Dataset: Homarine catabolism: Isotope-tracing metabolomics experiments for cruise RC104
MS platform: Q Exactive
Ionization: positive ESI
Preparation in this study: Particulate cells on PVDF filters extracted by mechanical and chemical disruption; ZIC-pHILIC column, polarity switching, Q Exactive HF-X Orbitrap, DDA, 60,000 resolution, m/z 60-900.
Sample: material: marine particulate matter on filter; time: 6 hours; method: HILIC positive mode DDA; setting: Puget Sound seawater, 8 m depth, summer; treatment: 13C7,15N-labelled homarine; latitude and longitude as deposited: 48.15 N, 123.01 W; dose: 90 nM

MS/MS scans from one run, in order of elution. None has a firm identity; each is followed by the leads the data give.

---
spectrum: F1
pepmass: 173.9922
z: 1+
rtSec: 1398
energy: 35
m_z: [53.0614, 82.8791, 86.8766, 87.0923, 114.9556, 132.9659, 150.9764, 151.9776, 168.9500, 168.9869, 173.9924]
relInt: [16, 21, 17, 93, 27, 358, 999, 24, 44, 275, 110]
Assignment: Reads as inorganic or metal-containing ion.

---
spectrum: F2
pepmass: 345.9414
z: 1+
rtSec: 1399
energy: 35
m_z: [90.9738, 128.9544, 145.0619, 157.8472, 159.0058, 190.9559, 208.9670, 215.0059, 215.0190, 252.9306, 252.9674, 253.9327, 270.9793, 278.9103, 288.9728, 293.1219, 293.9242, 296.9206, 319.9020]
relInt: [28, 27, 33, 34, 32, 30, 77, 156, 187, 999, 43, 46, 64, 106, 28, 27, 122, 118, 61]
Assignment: Reads as inorganic or metal-containing ion.

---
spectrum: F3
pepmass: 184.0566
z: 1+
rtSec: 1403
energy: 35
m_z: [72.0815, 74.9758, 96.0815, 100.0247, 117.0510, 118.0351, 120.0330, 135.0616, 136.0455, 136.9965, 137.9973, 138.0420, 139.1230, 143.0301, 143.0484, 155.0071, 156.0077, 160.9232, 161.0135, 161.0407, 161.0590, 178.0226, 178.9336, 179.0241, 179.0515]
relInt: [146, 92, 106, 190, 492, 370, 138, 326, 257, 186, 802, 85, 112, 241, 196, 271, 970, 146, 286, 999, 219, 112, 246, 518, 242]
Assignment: By mass alone: 96.0815 C6H10N+. The spectrum may be mixed.

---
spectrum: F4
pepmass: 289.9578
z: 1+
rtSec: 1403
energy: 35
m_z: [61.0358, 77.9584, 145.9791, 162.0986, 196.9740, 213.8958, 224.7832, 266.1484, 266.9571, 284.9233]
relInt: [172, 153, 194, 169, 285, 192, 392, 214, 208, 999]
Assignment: Reads as inorganic or metal-containing ion.

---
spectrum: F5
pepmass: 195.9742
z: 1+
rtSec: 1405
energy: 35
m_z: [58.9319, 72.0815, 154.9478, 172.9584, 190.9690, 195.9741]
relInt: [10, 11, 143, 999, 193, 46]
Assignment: Reads as inorganic or metal-containing ion.

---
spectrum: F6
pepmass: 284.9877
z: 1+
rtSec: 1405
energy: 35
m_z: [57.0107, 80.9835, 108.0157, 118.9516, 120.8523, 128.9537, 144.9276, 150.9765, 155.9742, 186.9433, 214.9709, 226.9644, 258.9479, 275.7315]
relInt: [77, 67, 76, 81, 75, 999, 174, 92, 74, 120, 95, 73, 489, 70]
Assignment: Reads as inorganic or metal-containing ion.

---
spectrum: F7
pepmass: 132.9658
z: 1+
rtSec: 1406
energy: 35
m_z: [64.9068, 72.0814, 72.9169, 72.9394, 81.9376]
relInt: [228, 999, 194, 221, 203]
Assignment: Reads as inorganic or metal-containing ion.

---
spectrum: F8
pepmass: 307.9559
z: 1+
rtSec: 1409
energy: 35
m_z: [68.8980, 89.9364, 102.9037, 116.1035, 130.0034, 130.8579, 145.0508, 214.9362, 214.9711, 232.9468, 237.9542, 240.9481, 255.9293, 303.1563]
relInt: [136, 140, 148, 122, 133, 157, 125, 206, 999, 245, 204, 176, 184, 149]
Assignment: Reads as inorganic or metal-containing ion.

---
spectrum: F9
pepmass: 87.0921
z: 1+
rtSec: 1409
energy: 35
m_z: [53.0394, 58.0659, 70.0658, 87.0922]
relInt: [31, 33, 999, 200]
assignment: [null, null, "C4H8N+ (NH3 lost)", "precursor"]
Assignment: C4H11N2+; most likely C4H10N2 as [M+H]+. No structure assigned.
Ranked candidates for C4H10N2 [M+H]+: 2-methylprop-1-ene-1,1-diamine, CC(C)=C(N)N 0.11; 1-imino-2-methylpropan-2-amine, CC(C)(N)C=N 0.04; but-3-ene-1,1-diamine, C=CCC(N)N 0.04; 2-(methylideneamino)propan-2-amine, C=NC(C)(C)N 0.04; pyrrolidin-3-amine, NC1CCNC1 0.03; something else 0.74

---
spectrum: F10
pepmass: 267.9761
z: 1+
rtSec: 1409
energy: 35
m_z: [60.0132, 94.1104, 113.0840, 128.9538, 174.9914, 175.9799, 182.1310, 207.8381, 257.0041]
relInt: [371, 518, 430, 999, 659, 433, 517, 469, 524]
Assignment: Reads as inorganic or metal-containing ion. This scan alone may not settle the call.

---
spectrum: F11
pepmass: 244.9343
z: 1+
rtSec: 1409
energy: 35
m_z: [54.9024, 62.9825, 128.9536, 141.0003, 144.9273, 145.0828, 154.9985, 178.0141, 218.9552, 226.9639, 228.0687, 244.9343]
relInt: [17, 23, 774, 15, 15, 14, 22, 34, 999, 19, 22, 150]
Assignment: Reads as inorganic or metal-containing ion. The spectrum may be mixed.

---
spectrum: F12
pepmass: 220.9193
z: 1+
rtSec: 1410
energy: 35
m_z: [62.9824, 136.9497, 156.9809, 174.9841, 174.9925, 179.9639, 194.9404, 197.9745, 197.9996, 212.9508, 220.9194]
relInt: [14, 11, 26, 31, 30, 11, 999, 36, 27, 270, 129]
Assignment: Reads as inorganic or metal-containing ion.

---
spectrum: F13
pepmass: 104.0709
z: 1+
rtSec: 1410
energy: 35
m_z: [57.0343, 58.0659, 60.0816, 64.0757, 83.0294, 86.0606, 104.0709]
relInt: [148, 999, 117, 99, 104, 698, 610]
assignment: ["C3H5O+ (CH5NO lost)", "C3H8N+ (CH2O2 lost)", "C3H10N+ (CO2 lost)", null, null, "C4H8NO+ (H2O lost)", "precursor"]
Assignment: Tentatively 3-aminoisobutanoic acid, CC(CN)C(=O)O or a related isomer (C4H9NO2, [M+H]+).
Ranked candidates for C4H9NO2 [M+H]+: 3-aminoisobutanoic acid, CC(CN)C(=O)O 0.35; something else 0.65

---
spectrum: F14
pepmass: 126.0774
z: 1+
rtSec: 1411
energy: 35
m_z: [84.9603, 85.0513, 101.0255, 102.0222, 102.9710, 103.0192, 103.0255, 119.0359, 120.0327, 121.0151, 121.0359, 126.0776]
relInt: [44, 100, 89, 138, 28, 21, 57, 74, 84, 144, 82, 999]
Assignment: Composition C4H8N5+; not identified further. The spectrum may be mixed.

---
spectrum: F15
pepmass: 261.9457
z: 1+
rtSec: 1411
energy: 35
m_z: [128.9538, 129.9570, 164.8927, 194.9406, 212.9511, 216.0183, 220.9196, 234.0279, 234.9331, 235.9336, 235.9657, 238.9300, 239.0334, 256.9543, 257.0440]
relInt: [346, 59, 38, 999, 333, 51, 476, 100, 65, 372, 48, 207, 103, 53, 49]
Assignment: Reads as inorganic or metal-containing ion.

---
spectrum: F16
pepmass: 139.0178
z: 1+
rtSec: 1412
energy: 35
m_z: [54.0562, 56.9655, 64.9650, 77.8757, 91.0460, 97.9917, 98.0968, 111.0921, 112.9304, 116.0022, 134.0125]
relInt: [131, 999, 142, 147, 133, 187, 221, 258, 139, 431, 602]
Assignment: Reads as calcium adduct ion (CaC4H7N2O+).

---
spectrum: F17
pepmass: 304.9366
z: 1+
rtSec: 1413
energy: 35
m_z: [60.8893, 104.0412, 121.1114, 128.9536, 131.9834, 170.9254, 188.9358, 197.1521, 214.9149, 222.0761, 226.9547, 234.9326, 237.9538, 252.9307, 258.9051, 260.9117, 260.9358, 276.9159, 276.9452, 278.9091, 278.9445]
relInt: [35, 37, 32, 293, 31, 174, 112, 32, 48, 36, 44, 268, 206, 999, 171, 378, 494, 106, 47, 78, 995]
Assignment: Reads as inorganic or metal-containing ion.

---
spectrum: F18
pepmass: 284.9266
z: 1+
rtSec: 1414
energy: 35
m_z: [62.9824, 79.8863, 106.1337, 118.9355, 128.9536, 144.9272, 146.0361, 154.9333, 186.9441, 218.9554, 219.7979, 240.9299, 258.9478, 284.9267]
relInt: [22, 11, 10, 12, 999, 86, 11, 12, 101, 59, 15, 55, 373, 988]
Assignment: Reads as inorganic or metal-containing ion.

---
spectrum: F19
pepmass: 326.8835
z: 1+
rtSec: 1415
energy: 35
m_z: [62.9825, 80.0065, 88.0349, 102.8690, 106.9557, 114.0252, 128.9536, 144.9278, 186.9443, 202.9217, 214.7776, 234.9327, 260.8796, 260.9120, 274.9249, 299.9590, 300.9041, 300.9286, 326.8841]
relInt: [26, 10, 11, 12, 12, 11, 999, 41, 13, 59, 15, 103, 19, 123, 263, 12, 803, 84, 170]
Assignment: Reads as inorganic or metal-containing ion.
